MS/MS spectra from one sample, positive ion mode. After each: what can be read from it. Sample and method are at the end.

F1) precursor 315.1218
150.063	11
149.059	100	C9H9O2+ (piece *CCOC(=O)c1ccccc1)
105.034	36	C7H5O+ benzoyl
Call: [M+H]+ of C18H18O5, probably Diethylene glycol dibenzoate, O=C(OCCOCCOC(=O)c1ccccc1)c1ccccc1. A better scan would help confirm this. RT 3.8 min.
Possible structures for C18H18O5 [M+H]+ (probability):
Diethylene glycol dibenzoate, O=C(OCCOCCOC(=O)c1ccccc1)c1ccccc1: 81%
something else: 19%

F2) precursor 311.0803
311.081	22	precursor
245.103	12	C12H13N4O2+ loss of H2O2S
230.078	4
218.021	8
173.058	8	C6H9N2O4+
157.079	8
156.076	100	C6H10N3O2+ (piece *Nc1cc(OC)nc(OC)n1)
156.011	38	C6H6NO2S+ (piece *S(=O)(=O)c1ccc(N)cc1)
155.068	7
154.061	11	C6H8N3O2+ (piece *Nc1cc(OC)nc(OC)n1)
149.059	9	C9H9O2+
108.045	31	C6H6NO+
105.035	4	C7H5O+
92.050	18	C6H6N+ (piece *c1ccc(N)cc1)
Call: [M+H]+ of C12H14N4O4S, probably Sulfadimethoxine, COc1cc(NS(=O)(=O)c2ccc(N)cc2)nc(OC)n1. Class: Benzene and substituted derivatives. RT 3.9 min.
Possible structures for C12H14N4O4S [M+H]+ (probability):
Sulfadimethoxine, COc1cc(NS(=O)(=O)c2ccc(N)cc2)nc(OC)n1: 78%
sulphamoprine, COc1cc(OC)nc(NS(=O)(=O)c2ccc(N)cc2)n1: 9%
Sulfadoxine, COc1ncnc(NS(=O)(=O)c2ccc(N)cc2)c1OC: 5%
something else: 8%

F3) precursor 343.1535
277.099	6
215.020	5
189.126	5	C13H17O+
181.048	5	C9H9O4+
179.107	5	C11H15O2+
164.078	14
163.075	100	C10H11O2+
153.092	11	C9H13O2+
149.096	7	C10H13O+
109.103	5	C8H13+
107.047	5
106.037	9
105.033	79	C7H5O+
95.085	7	C7H11+
Call: Tentatively Di(propylene glycol) dibenzoate, CC(COCC(C)OC(=O)c1ccccc1)OC(=O)c1ccccc1 (C20H22O5, [M+H]+). RT 4.0 min.
Possible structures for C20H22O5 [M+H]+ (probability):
Di(propylene glycol) dibenzoate, CC(COCC(C)OC(=O)c1ccccc1)OC(=O)c1ccccc1: 59%
2-(2-benzoyloxypropoxy)propyl benzoate, CC(COC(=O)c1ccccc1)OCC(C)OC(=O)c1ccccc1: 11%
3-(3-benzoyloxypropoxy)propyl benzoate, O=C(OCCCOCCCOC(=O)c1ccccc1)c1ccccc1: 10%
2-(1-benzoyloxypropan-2-yloxy)propyl benzoate, CC(COC(=O)c1ccccc1)OC(C)COC(=O)c1ccccc1: 9%
something else: 11%

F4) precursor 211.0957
150.061	9
149.059	71	C9H9O2+ (piece *CCOC(=O)c1ccccc1)
106.039	11
105.034	100	C7H5O+ benzoyl
95.050	13	C6H7O+
77.041	6
Call: [M+H]+ of C11H14O4, probably 2-(2-Hydroxyethoxy)ethyl benzoate, O=C(OCCOCCO)c1ccccc1. Class: Benzene and substituted derivatives. RT 4.1 min.
Possible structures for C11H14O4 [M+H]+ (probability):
2-(2-Hydroxyethoxy)ethyl benzoate, O=C(OCCOCCO)c1ccccc1: 75%
something else: 25%

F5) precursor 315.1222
150.063	10
149.059	100	C9H9O2+
105.034	32	C7H5O+
Call: Ion C18H19O5+, likely [M+H]+ of C18H18O5; structure open. A better scan would help confirm this. RT 4.3 min.
Possible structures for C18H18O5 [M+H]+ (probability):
Diethylene glycol dibenzoate, O=C(OCCOCCOC(=O)c1ccccc1)c1ccccc1: 28%
4'-Hydroxyenterolactone, O=C1OCC(Cc2ccc(O)c(O)c2)C1Cc1cccc(O)c1: 4%
something else: 68%

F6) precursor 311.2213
215.020	12
211.024	6
197.010	5
189.122	6
181.085	5	C10H13O3+
151.112	5	C10H15O+
149.098	5
149.060	100	C9H9O2+
147.115	6	C11H15+
145.098	9
135.117	7	C10H15+
125.094	5
125.059	8	C7H9O2+
121.102	5	C9H13+
107.086	6	C8H11+
105.033	40	C7H5O+
Call: The ion is C18H31O4+. A better scan would help confirm this. RT 4.4 min.

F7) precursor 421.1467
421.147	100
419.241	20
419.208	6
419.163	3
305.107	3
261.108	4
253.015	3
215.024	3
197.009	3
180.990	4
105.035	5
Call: Ion formula probably C19H26NaO9+. A better scan would help confirm this. RT 4.5 min.

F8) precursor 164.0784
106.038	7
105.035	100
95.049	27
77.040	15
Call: The ion is C10H11O2+. What was isolated is the M+1 isotope of that ion. RT 4.5 min.

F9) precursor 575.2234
338.108	21
337.104	100
262.112	8
261.109	56	C13H18NaO4+
Call: Ion formula probably C31H36NaO9+. RT 4.6 min.

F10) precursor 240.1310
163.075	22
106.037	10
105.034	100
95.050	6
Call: Ion C13H19O4+, likely [M+H]+ of C13H18O4; structure open. Class: Benzene and substituted derivatives. What was isolated is the M+1 isotope of that ion. RT 4.6 min.

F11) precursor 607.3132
607.312	10	precursor
388.208	21
387.204	100
370.199	10
369.196	47
366.138	17	C21H20NO5+
365.135	13
351.184	8
287.117	10
269.109	8
261.110	11
Call: Ion C33H43N4O7+, likely [M+H]+ of C33H42N4O7; structure open. Class: Tetrapyrroles and derivatives. A better scan would help confirm this. RT 4.7 min.

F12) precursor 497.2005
497.200	22	precursor
438.176	5
437.176	23	C20H30NaO9+ loss of C2H4O2
377.156	11
317.138	8	C16H22NaO5+
262.113	10
261.109	100	C13H18NaO4+
260.095	10
259.093	45	C13H16NaO4+
175.111	6
117.071	7	C9H9+
Call: Ion C22H34NaO11+, likely [M+Na]+ of C22H34O11; structure open. A better scan would help confirm this. RT 4.8 min.

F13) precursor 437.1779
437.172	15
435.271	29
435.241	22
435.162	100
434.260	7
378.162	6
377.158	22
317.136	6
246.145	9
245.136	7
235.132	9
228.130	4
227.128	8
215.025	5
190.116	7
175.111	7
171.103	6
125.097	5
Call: Ion C20H30NaO9+, likely [M+Na]+ of C20H30O9; structure open. RT 4.8 min.

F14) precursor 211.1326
197.051	4
150.065	6
149.059	40	C9H9O2+ loss of C3H10O
106.039	7
105.034	100	C7H5O+
95.051	11	C6H7O+
77.039	5	C6H5+
Call: Ion C12H19O3+, likely [M+H]+ of C12H18O3; structure open. RT 5.0 min.

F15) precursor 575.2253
366.141	4
365.133	18	C20H22NaO5+
338.108	22
337.104	100
262.111	8
261.109	49	C13H18NaO4+
201.130	4	C14H17O+
143.084	5
Call: Ion formula probably C31H36NaO9+. RT 5.0 min.

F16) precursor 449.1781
449.177	100	precursor
447.277	9
447.230	10
407.061	3
351.203	3
334.091	3
333.094	23	C15H18NaO7+
307.151	2
241.144	4	C13H21O4+
233.079	4
227.130	3	C12H19O4+
215.023	5
139.111	4
97.101	3	C7H13+
Call: Ion formula probably C21H30NaO9+. RT 5.1 min.

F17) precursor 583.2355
583.236	100	precursor
581.366	7
581.303	5
558.013	6
524.218	18
523.216	80	C24H36NaO11+ loss of C2H4O2
523.139	5
464.200	11
463.192	39
404.178	8
403.176	21	C20H28NaO7+
385.195	5	C21H30NaO5+
343.152	13	C18H24NaO5+
283.131	7
267.155	10	C13H24NaO4+
261.149	8
219.139	6	C14H19O2+
202.130	5
201.127	29
159.117	6	C12H15+
143.086	16	C11H11+
95.051	5	C6H7O+
Call: Ion C26H40NaO13+, likely [M+Na]+ of C26H40O13; structure open. RT 5.1 min.

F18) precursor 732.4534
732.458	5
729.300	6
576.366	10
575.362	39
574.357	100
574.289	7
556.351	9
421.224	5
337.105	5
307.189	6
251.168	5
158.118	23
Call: Formula candidates: C37H66NO13+, score 0.29. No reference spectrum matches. RT 5.1 min.

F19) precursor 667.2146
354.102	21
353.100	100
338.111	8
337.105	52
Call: Formula candidates: C38H35O11+, score 0.08. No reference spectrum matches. RT 5.2 min.

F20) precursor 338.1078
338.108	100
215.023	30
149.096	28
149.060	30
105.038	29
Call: Ion formula probably C18H18NaO5+. What was isolated is the M+1 isotope of that ion. RT 5.3 min.

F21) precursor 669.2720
669.271	100	precursor
622.029	9
611.262	5	C28H44NaO13+ loss of C2H2O2
610.255	17
609.252	58	C28H42NaO13+ loss of C2H4O2
550.233	8
549.233	32
490.210	5
489.208	17	C24H34NaO9+
430.191	5
429.191	10	C22H30NaO7+
409.162	8
369.162	6
354.099	6
353.100	23
347.190	3
338.108	9
337.104	35
287.163	6
228.149	4
227.140	20	C14H20NaO+
169.102	7	C13H13+
Call: Ion formula probably C30H46NaO15+. A better scan would help confirm this. RT 5.3 min.

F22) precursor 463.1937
463.194	100	precursor
461.292	2
461.248	5
348.111	3
347.110	29	C16H20NaO7+
304.095	2
273.169	2
243.076	3
233.080	4
125.099	2
Call: Ion C22H32NaO9+, likely [M+Na]+ of C22H32O9; structure open. RT 5.4 min.

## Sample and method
Sample origin: Homo sapiens
MS platform: maXis
Preparation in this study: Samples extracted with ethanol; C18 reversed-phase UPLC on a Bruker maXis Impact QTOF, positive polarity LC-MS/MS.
Sample: clinical group: healthy late preterm infant; material: skin swab; method: C18 RP-UPLC maXis Impact positive mode
